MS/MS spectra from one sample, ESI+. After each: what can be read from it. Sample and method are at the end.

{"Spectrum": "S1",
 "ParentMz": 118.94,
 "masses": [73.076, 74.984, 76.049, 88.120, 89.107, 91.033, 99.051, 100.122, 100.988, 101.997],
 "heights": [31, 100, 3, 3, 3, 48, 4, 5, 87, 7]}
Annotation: Reads as inorganic or metal-containing ion. This scan alone may not settle the call. Confidence 0.78. It comes off at 437 s.

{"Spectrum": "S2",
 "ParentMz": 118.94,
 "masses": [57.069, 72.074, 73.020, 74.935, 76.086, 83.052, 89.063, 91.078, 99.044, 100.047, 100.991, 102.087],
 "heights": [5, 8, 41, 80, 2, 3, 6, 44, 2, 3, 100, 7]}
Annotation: Reads as inorganic or metal-containing ion. This scan alone may not settle the call. Confidence 0.78. It comes off at 442 s.

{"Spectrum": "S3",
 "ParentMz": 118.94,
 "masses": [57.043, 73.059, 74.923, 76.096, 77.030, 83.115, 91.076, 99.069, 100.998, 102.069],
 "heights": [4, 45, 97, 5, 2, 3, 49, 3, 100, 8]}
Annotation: Reads as inorganic or metal-containing ion. This scan alone may not settle the call. Confidence 0.78. It comes off at 431 s.

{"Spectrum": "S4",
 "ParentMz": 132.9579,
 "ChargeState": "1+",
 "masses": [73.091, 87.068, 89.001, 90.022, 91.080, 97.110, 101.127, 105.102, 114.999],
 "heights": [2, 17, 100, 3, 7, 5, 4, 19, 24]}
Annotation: Reads as inorganic or metal-containing ion. This scan alone may not settle the call. Confidence 0.75. It comes off at 449 s.

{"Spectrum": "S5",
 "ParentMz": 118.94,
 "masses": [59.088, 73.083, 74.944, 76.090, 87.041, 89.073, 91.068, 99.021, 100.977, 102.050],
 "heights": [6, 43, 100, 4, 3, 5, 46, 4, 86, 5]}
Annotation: Reads as inorganic or metal-containing ion. This scan alone may not settle the call. Confidence 0.78. It comes off at 443 s.

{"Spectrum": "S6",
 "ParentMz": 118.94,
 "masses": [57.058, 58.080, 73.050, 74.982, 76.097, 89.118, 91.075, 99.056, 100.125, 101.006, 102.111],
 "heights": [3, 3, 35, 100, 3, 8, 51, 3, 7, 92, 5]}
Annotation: Reads as inorganic or metal-containing ion. This scan alone may not settle the call. Confidence 0.78. It comes off at 440 s.

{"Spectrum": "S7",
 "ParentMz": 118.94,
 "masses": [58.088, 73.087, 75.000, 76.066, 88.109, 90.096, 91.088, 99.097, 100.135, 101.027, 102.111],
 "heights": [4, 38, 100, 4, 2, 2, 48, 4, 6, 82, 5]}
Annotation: Reads as inorganic or metal-containing ion. This scan alone may not settle the call. Confidence 0.78. It comes off at 429 s.

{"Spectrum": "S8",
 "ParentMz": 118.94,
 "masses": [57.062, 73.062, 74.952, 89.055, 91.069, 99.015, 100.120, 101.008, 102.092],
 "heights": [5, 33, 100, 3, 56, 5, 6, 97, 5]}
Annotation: Reads as inorganic or metal-containing ion. This scan alone may not settle the call. Confidence 0.78. It comes off at 434 s.

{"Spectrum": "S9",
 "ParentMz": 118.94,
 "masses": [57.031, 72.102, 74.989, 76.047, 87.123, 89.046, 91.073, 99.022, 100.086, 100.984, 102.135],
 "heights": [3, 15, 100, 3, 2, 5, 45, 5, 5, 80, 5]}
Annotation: Reads as inorganic or metal-containing ion. This scan alone may not settle the call. Confidence 0.78. It comes off at 433 s.

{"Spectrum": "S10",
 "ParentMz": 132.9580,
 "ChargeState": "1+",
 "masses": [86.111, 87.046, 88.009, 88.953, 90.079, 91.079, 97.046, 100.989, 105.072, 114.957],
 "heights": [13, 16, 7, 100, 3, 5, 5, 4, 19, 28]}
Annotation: Reads as inorganic or metal-containing ion. This scan alone may not settle the call. Confidence 0.73. It comes off at 448 s.

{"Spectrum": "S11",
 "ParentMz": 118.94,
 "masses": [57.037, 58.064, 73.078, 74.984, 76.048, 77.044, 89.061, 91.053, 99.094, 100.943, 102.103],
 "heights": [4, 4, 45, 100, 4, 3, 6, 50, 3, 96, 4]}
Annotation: Reads as inorganic or metal-containing ion. This scan alone may not settle the call. Confidence 0.78. It comes off at 441 s.

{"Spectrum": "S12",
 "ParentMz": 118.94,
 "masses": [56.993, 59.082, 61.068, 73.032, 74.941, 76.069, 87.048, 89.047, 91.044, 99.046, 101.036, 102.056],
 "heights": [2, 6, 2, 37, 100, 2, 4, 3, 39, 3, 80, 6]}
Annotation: Reads as inorganic or metal-containing ion. This scan alone may not settle the call. Confidence 0.78. It comes off at 436 s.

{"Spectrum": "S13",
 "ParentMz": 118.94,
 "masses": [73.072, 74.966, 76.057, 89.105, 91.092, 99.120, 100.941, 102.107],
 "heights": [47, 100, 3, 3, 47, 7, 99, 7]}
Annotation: Reads as inorganic or metal-containing ion. This scan alone may not settle the call. Confidence 0.78. It comes off at 435 s.

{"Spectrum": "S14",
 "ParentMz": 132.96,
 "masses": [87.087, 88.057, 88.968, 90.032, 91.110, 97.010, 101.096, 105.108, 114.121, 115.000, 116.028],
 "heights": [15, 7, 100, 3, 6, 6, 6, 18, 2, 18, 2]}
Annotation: Reads as inorganic or metal-containing ion. This scan alone may not settle the call. Confidence 0.78. It comes off at 450 s.

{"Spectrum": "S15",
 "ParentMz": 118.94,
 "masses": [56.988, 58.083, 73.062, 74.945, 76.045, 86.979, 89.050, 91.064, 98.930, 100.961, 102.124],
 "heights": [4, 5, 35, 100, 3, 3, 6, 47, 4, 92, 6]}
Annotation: Reads as inorganic or metal-containing ion. Confidence 0.80. It comes off at 432 s.

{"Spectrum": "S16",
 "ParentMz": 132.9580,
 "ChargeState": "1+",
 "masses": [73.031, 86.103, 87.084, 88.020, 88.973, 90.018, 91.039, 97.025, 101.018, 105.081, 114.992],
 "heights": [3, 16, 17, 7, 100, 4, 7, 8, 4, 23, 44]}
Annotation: Reads as inorganic or metal-containing ion. This scan alone may not settle the call. Confidence 0.75. It comes off at 444 s.

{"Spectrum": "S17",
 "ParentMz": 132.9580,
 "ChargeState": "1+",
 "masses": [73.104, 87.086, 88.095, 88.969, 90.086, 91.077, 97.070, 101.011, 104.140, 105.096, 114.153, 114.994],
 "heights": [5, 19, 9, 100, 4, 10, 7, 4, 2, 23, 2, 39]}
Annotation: Reads as inorganic or metal-containing ion. This scan alone may not settle the call. Confidence 0.72. It comes off at 446 s.

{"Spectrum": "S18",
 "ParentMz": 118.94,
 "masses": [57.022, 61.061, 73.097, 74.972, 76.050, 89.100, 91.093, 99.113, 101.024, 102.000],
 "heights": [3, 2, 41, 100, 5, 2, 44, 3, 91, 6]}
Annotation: Reads as inorganic or metal-containing ion. This scan alone may not settle the call. Confidence 0.78. It comes off at 430 s.

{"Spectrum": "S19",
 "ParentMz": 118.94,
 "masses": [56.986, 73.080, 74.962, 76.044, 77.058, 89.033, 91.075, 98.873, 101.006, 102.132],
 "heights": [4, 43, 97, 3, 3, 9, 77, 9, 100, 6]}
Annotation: Reads as inorganic or metal-containing ion. This scan alone may not settle the call. Confidence 0.78. It comes off at 445 s.

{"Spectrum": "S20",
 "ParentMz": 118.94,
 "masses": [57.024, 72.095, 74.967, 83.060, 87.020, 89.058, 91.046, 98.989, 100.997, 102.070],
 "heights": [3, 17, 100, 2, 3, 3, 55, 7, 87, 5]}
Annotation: Reads as inorganic or metal-containing ion. This scan alone may not settle the call. Confidence 0.78. It comes off at 444 s.

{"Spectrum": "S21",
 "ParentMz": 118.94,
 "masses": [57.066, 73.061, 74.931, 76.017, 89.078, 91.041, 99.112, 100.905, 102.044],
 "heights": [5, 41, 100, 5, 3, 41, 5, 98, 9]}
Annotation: Reads as inorganic or metal-containing ion. This scan alone may not settle the call. Confidence 0.78. It comes off at 439 s.

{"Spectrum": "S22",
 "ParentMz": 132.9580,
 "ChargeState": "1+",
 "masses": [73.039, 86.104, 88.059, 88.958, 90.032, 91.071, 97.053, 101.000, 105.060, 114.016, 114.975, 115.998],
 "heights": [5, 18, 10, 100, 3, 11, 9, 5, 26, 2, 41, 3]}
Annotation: Reads as inorganic or metal-containing ion. This scan alone may not settle the call. Confidence 0.72. It comes off at 445 s.

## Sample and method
Species: Homo sapiens
Mass spectrometer: LTQ Orbitrap Velos (Thermo Scientific)
Material: maternal plasma
Title: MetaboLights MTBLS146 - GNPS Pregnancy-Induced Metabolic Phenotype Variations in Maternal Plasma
